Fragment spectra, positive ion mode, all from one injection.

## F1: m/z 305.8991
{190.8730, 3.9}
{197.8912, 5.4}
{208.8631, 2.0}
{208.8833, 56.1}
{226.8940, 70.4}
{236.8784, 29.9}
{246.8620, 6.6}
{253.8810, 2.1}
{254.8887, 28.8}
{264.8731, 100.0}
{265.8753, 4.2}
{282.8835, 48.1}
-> Likely inorganic or metal-containing ion. Estimated probability 0.80. Elutes at 8.5 min.

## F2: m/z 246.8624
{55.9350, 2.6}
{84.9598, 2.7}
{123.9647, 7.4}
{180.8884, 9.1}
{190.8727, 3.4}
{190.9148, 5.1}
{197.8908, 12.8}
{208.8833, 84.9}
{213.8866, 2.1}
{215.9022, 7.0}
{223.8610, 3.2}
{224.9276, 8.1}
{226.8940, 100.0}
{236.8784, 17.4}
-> Likely inorganic or metal-containing ion. Estimated probability 0.80. Elutes at 8.6 min.

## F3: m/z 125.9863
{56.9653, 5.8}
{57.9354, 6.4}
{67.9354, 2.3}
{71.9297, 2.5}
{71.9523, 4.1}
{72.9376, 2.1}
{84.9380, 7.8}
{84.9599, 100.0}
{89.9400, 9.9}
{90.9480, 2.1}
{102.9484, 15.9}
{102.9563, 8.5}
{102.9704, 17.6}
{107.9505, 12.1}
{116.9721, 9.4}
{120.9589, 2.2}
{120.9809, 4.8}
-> Likely inorganic or metal-containing ion. Estimated probability 0.80. Elutes at 8.6 min.

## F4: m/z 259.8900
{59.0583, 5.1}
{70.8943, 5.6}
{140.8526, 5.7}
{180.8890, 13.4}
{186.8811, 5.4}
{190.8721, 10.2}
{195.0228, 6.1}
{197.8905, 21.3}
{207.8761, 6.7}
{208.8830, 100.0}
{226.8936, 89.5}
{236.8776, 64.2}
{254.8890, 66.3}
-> Likely inorganic or metal-containing ion. Estimated probability 0.80. Elutes at 8.6 min.

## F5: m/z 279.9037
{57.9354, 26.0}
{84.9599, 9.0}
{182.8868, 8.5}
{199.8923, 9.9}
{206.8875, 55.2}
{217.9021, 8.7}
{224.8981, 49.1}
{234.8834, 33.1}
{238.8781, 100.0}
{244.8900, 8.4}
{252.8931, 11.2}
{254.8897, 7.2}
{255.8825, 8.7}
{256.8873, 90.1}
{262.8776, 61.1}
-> Mass differences fit NH3 to 262.8776, HCN to 252.8931, CH3NO to 234.8834. No formula scored well. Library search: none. Elutes at 8.7 min.

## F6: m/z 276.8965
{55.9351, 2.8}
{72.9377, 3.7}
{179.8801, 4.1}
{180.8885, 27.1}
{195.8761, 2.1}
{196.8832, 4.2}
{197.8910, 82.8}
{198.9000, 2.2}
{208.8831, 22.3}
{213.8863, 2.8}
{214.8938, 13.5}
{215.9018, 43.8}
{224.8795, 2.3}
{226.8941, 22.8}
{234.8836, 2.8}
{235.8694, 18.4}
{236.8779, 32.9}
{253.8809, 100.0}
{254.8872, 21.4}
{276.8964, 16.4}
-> Likely inorganic or metal-containing ion. Estimated probability 0.80. Elutes at 8.7 min.

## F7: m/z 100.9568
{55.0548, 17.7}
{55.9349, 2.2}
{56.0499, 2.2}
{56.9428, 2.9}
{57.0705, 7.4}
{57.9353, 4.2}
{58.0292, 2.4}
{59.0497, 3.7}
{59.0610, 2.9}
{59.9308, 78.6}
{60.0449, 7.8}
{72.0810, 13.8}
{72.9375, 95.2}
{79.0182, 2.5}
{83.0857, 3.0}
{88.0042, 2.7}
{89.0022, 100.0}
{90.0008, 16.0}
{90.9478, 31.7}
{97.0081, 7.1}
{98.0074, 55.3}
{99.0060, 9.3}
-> No formula scored well. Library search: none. Elutes at 8.7 min.

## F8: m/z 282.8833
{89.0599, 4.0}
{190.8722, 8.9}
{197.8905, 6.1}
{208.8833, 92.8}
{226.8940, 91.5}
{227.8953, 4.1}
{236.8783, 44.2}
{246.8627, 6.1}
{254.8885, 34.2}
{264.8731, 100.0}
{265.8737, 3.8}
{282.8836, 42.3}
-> Likely inorganic or metal-containing ion. Estimated probability 0.80. Elutes at 8.7 min.

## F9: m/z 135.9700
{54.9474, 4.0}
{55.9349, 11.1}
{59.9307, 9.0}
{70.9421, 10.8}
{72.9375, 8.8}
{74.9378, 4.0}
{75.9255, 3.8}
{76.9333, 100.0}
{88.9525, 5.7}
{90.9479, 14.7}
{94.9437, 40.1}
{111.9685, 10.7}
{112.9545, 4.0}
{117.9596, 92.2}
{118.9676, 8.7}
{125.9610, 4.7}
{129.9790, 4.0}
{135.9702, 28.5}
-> Likely inorganic or metal-containing ion. Estimated probability 0.80. Elutes at 8.7 min.

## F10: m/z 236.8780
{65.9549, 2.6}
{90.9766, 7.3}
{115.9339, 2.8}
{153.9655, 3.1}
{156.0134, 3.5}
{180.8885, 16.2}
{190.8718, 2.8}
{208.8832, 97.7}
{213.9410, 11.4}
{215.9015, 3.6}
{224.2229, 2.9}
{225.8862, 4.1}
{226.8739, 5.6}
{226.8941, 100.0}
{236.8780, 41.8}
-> Likely inorganic or metal-containing ion. Estimated probability 0.80. Elutes at 8.8 min.

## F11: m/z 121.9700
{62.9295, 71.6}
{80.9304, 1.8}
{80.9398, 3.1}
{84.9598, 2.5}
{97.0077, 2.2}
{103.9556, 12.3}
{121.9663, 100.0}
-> Likely inorganic or metal-containing ion. Estimated probability 0.80. Elutes at 8.8 min.

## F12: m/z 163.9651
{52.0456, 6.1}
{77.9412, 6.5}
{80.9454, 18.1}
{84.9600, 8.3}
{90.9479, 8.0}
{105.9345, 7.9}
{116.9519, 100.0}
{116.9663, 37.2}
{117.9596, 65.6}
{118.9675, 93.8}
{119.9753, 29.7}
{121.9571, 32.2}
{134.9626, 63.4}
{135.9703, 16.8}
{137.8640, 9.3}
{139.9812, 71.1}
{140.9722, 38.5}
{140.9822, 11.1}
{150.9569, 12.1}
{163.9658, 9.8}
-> Likely inorganic or metal-containing ion. Estimated probability 0.80. Elutes at 8.8 min.

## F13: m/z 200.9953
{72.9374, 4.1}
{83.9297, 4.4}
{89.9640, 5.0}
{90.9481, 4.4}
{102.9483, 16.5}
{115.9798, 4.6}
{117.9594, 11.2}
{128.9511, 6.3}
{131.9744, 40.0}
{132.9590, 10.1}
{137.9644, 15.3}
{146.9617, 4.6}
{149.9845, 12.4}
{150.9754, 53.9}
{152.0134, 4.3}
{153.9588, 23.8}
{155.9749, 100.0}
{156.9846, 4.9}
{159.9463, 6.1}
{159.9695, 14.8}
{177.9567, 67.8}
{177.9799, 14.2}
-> Likely inorganic or metal-containing ion. Estimated probability 0.80. Elutes at 9.0 min.

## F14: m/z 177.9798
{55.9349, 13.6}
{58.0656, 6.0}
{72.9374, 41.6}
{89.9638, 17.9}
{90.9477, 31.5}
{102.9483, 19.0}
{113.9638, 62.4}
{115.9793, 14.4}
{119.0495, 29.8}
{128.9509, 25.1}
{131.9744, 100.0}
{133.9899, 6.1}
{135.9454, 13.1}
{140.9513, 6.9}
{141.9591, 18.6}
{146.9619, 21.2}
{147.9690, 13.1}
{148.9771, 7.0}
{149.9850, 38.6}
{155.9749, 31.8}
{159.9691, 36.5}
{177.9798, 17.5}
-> Likely inorganic or metal-containing ion. Estimated probability 0.80. Elutes at 9.0 min.

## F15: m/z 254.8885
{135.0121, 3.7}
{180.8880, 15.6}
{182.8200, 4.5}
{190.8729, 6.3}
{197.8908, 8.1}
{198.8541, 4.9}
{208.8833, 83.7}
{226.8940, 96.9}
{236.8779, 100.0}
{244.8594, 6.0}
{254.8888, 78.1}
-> Likely inorganic or metal-containing ion. Estimated probability 0.80. Elutes at 9.0 min.

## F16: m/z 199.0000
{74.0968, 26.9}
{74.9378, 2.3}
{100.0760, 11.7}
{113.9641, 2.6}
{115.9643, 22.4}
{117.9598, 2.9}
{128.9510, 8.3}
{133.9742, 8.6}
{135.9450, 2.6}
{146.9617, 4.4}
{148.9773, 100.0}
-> Likely inorganic or metal-containing ion. Estimated probability 0.80. Elutes at 9.0 min.

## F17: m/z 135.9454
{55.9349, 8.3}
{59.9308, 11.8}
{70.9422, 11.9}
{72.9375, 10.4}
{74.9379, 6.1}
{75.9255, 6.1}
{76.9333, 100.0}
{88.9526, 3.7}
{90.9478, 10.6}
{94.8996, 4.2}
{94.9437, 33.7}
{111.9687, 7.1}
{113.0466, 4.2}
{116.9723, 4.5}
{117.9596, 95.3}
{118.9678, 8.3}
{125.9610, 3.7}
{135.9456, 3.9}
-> Likely inorganic or metal-containing ion. Estimated probability 0.80. Elutes at 9.0 min.

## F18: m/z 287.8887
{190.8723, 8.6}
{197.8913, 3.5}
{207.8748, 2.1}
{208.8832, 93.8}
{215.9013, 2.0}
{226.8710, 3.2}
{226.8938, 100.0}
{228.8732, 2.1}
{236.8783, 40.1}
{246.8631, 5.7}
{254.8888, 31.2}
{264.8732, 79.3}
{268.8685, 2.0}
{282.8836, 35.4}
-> Likely inorganic or metal-containing ion. Estimated probability 0.80. Elutes at 9.0 min.

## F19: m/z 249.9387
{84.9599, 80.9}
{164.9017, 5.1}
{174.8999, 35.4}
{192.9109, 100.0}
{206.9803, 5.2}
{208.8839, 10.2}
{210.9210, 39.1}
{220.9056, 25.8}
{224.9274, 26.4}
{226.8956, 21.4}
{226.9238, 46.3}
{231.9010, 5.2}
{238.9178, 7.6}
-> Likely inorganic or metal-containing ion. Estimated probability 0.80. Elutes at 9.0 min.

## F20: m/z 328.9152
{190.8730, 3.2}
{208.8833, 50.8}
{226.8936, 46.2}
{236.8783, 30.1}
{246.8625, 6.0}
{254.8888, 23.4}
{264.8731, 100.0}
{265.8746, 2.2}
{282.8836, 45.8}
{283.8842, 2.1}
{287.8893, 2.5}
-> Likely inorganic or metal-containing ion. Estimated probability 0.80. Elutes at 9.0 min.

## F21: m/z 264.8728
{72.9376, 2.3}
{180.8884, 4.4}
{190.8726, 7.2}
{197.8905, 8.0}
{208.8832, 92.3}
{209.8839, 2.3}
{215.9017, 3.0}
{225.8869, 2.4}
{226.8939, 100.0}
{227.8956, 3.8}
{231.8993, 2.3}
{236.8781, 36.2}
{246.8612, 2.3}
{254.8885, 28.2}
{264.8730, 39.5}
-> Likely inorganic or metal-containing ion. Estimated probability 0.80. Elutes at 9.0 min.

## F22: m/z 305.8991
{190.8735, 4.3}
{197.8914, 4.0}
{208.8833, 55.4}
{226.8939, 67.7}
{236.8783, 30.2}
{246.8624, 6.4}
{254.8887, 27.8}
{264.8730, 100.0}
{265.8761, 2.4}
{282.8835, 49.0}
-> Likely inorganic or metal-containing ion. Estimated probability 0.80. Elutes at 9.1 min.

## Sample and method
Instrument: Q Exactive
Study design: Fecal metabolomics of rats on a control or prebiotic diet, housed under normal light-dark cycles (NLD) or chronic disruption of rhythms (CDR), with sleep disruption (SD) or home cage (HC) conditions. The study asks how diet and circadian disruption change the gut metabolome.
Run type: blank
Data set: ONR Primary - Rat - fecal
